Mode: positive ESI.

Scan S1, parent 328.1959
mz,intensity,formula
73.0287,65,C3H5O2+
87.0442,3,
89.0598,100,C4H9O2+ (*CCOCCO)
90.0632,3,
133.0859,56,C6H13O3+ (*CCOCCOCCO)
177.1122,15,C8H17O4+ (*CCOCCOCCOCCO)
235.8959,3,
263.8904,12,
283.1750,40,C12H27O7+
311.1697,10,C13H27O8+
Annotation: [M+NH4]+ of C13H26O8, probably O=COCCOCCOCCOCCOCCOCCO. Likely class: Carboxylic acids and derivatives. Confidence 0.75. Retention time: 373 s.
Structure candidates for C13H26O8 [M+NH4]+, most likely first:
  O=COCCOCCOCCOCCOCCOCCO: 75%
  other: 25%

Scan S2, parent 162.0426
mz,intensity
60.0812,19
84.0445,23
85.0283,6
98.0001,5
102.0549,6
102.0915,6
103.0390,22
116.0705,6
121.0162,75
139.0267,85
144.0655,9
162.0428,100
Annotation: Probably not a sample metabolite as such: calcium adduct ion, CaC2H10N4O2+. Confidence 0.67. Retention time: 369 s.

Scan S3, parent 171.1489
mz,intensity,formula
55.0548,4,C4H7+
72.0446,56,C3H6NO+
72.0810,4,C4H10N+
83.0857,13,C6H11+
84.0444,12,C4H6NO+
86.0966,3,
89.0709,80,C3H9N2O+
100.1119,36,C6H14N+
112.0757,3,
130.0609,97,
171.1491,100,C9H19N2O+ (precursor)
Annotation: C9H19N2O+; most likely C9H18N2O as [M+H]+. No structure assigned. Confidence 0.92. Retention time: 379 s.

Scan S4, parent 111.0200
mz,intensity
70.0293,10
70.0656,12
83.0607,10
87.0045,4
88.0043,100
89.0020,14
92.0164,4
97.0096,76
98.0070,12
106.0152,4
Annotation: No confident match or formula. Retention time: 387 s.

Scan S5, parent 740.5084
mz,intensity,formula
67.0546,56,C5H7+
69.0701,31,C5H9+
79.0543,82,C6H7+
81.0700,66,C6H9+
91.0542,100,C7H7+
93.0699,81,C7H9+
95.0491,30,C6H7O+
95.0855,48,C7H11+
105.0698,70,C8H9+
107.0854,36,C8H11+
109.0648,28,C7H9O+
109.1011,22,C8H13+
117.0699,69,C9H9+
119.0855,64,C9H11+
121.1013,30,C9H13+
129.0699,55,C10H9+
131.0855,74,C10H11+
133.1013,39,C10H13+
135.0805,24,C9H11O+
143.0860,30,C11H11+
145.1011,48,C11H13+
147.1168,25,C11H15+
155.0856,23,C12H11+
157.1013,37,C12H13+
159.1167,32,C12H15+
169.1009,30,C13H13+
171.1166,38,C13H15+
183.1162,25,C14H15+
Annotation: Ion formula probably C44H70NO8+. Confidence 0.55. Retention time: 365 s.

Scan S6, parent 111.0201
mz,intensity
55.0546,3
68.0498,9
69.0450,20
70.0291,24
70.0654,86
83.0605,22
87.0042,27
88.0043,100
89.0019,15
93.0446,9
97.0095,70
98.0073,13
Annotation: No confident match or formula. Retention time: 365 s.

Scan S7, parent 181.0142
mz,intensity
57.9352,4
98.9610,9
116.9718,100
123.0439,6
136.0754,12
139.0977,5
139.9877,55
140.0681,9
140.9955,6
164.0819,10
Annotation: Reads as inorganic or metal-containing ion. Confidence 0.80. Retention time: 392 s.

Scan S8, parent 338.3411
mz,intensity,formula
55.0547,19,C4H7+
57.0703,47,C4H9+
67.0545,16,C5H7+
69.0701,63,C5H9+
71.0858,33,C5H11+
81.0700,34,C6H9+
83.0856,72,C6H11+
85.1012,17,C6H13+
93.0699,14,C7H9+
95.0854,44,C7H11+
97.0648,18,C6H9O+
97.1011,65,C7H13+
100.0756,22,C5H10NO+
107.0854,14,C8H11+
109.1011,29,C8H13+
111.0804,16,C7H11O+
111.1168,30,C8H15+
114.0913,22,C6H12NO+
121.1011,26,C9H13+
123.1166,14,C9H15+
125.0960,15,C8H13O+
128.1069,14,C7H14NO+
135.1167,34,C10H15+
149.1324,25,C11H17+
163.1481,13,C12H19+
303.3038,34,C22H39+
321.3146,43,C22H41O+
338.3412,100,C22H44NO+ (precursor)
Annotation: C22H44NO+; most likely C22H43NO as [M+H]+. No structure assigned. Likely class: Fatty Acyls. Confidence 0.95. Retention time: 367 s.

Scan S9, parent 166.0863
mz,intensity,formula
103.0542,3,
120.0808,100,C8H10N+
121.0841,4,
124.0869,31,
125.0710,4,
131.0491,3,
149.0711,3,
166.0854,4,C9H12NO2+ (precursor)
Annotation: [M+H]+ of C9H11NO2; best candidate, uncertain: Phenylalanine, NC(Cc1ccccc1)C(=O)O. Likely class: Carboxylic acids and derivatives. Confidence 0.54. Retention time: 369 s.
Structure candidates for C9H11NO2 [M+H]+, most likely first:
  Phenylalanine, NC(Cc1ccccc1)C(=O)O: 54%
  other: 46%

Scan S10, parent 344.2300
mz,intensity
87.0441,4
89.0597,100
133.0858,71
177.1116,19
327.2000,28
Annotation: Fragments with one fitting formula: 133.0858 C6H13O3+, 89.0597 C4H9O2+. Retention time: 379 s.

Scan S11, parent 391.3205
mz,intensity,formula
57.0703,2,C4H9+
67.0545,1,C5H7+
69.0701,2,C5H9+
71.0857,4,C5H11+
81.0700,5,C6H9+
93.0697,2,C7H9+
95.0854,8,C7H11+
97.1012,2,C7H13+
107.0854,2,C8H11+
109.0647,4,C7H9O+
109.1011,4,C8H13+
111.0807,2,C7H11O+
119.0852,2,C9H11+
121.1013,4,C9H13+
123.0803,25,C8H11O+
135.0811,1,C9H11O+
135.1170,1,C10H15+
137.0961,5,C9H13O+
147.1172,2,C11H15+
149.0232,11,
151.1117,4,C10H15O+
161.1324,1,C12H17+
179.1429,29,C12H19O+
303.2336,1,
335.2584,10,C21H35O3+
349.2740,2,C22H37O3+
359.2958,6,C24H39O2+
391.3207,100,C25H43O3+ (precursor)
Annotation: C25H43O3+; most likely C25H42O3 as [M+H]+. No structure assigned. Confidence 0.77. Retention time: 374 s.
Structure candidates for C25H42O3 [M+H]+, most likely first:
  CCCCCc1oc(C=CCCCCCCCCCCC(=O)OC)c(C)c1C (in silico): 20%
  other: 80%

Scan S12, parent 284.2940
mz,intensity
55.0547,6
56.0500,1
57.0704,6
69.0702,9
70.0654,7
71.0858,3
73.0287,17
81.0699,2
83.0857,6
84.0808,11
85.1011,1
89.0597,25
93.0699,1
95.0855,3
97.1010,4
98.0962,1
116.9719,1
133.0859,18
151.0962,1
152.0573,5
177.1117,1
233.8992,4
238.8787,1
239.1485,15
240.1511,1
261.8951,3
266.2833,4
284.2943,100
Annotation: Ion formula probably C18H38NO+. Retention time: 370 s.

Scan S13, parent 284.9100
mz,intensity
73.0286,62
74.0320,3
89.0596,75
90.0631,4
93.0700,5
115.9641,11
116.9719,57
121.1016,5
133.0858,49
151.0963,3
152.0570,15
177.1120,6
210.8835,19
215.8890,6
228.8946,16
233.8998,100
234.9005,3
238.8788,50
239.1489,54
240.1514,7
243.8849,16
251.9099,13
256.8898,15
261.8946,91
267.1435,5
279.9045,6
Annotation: Reads as inorganic or metal-containing ion. Confidence 0.80. Retention time: 382 s.

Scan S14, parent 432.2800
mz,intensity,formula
57.0704,8,C4H9+
81.0700,5,C6H9+
87.0444,6,C4H7O2+
89.0597,100,C4H9O2+ (*CCOCCO)
107.0504,5,
119.0856,7,C9H11+
133.0858,74,C6H13O3+ (*CCOCCOCCO)
135.0809,6,C9H11O+
149.8182,6,
151.0752,19,C9H11O2+
165.0916,9,C10H13O2+
167.0702,49,C9H11O3+
177.1120,12,C8H17O4+ (*CCOCCOCCOCCO)
415.2540,21,C18H39O10+
Annotation: [M+NH4]+ of C18H38O10, probably Nonaethylene glycol, OCCOCCOCCOCCOCCOCCOCCOCCOCCO. Likely class: Organooxygen compounds. Confidence 0.83. Retention time: 388 s.
Structure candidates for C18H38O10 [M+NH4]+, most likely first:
  Nonaethylene glycol, OCCOCCOCCOCCOCCOCCOCCOCCOCCO: 83%
  other: 17%

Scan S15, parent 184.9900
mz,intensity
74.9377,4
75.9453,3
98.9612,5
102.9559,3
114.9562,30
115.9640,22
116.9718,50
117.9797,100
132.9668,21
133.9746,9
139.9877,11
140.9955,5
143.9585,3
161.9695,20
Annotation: Reads as inorganic or metal-containing ion. Confidence 0.80. Retention time: 377 s.

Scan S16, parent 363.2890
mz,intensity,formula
67.0544,2,
71.0857,2,C5H11+
81.0699,8,C6H9+
93.0700,5,C7H9+
95.0854,6,C7H11+
97.0650,2,
99.0805,2,
107.0860,4,C8H11+
109.0647,6,C7H9O+
109.1010,2,C8H13+
119.0856,2,C9H11+
121.1010,5,C9H13+
123.0805,19,C8H11O+
123.1159,2,
135.0802,9,C9H11O+
149.0963,5,C10H13O+
151.1119,2,
177.1275,11,C12H17O+
178.1312,2,
179.1430,53,C12H19O+
205.1596,14,C14H21O+
206.1617,5,
305.2107,5,C19H29O3+
307.2238,8,
331.2633,9,C22H35O2+
333.2419,7,C21H33O3+
334.2444,3,
363.2892,100,C23H39O3+ (precursor)
Annotation: [M+H]+ of C23H38O3; a weak lead is methyl 11-(3,4-dimethyl-5-pentylfuran-2-yl)undec-10-enoate, CCCCCc1oc(C=CCCCCCCCCC(=O)OC)c(C)c1C or something close to it. Likely class: Fatty Acyls. Confidence 0.52. Retention time: 368 s.
Structure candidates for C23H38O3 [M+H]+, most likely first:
  methyl 11-(3,4-dimethyl-5-pentylfuran-2-yl)undec-10-enoate, CCCCCc1oc(C=CCCCCCCCCC(=O)OC)c(C)c1C: 39%
  other: 61%

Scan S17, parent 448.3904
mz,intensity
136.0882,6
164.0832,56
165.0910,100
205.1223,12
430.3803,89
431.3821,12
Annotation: Neutral losses: H2O to 430.3803. Formula candidates: C25H55NO3P+ (78% of fragment height); C27H50N3O2+ (75% of fragment height). The first would be C25H54NO3P as [M+H]+. Retention time: 392 s.

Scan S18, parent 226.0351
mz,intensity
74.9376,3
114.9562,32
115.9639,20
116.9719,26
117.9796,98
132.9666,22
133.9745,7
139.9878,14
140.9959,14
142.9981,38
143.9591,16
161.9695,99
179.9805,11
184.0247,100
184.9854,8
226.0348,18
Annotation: Reads as inorganic or metal-containing ion. This scan alone may not settle the call. Confidence 0.78. Retention time: 372 s.

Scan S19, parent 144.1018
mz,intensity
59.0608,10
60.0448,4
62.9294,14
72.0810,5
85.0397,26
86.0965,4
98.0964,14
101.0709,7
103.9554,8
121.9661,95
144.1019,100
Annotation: Ion formula probably C7H14NO2+. Some main peaks are unassigned, so the spectrum may be mixed. Retention time: 364 s.

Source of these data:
Source given for the study: environmental samples
Acquired on: Q Exactive
Preparation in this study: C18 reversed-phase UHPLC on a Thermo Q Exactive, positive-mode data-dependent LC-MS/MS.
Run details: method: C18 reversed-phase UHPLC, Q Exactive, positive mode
Study: EMP 500 Metabolomics
